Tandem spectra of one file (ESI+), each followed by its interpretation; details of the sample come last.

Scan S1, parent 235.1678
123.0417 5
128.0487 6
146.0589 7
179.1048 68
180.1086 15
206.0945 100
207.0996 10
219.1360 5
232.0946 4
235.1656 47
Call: Tentative composition C15H23O2+. tR 8.4 min.

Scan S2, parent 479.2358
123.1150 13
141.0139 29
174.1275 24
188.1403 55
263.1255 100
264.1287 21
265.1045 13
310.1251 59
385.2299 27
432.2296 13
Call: Tentative composition C22H36N2NaO8+. This scan alone may not settle the call. tR 8.7 min.
Annotated peaks: 123.1150 C9H15+; 188.1403 C11H19NNa+; 263.1255 C15H19O4+; 265.1045 C14H17O5+

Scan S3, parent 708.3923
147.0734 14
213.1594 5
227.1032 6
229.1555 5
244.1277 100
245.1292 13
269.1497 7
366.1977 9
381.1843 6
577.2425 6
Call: Tentative composition C38H54N5O8+. This scan alone may not settle the call. tR 8.8 min.
Annotated peaks: 244.1277 C10H18N3O4+; 366.1977 C18H28N3O5+

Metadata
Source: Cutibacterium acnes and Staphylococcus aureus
Instrument: maXis
Method: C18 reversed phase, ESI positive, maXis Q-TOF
Medium: BHI liquid medium
Material: culture supernatant XAD16 extract
Strain: KPA171202 and JE2
Setting: anaerobic culture
Treatment: coculture
Title: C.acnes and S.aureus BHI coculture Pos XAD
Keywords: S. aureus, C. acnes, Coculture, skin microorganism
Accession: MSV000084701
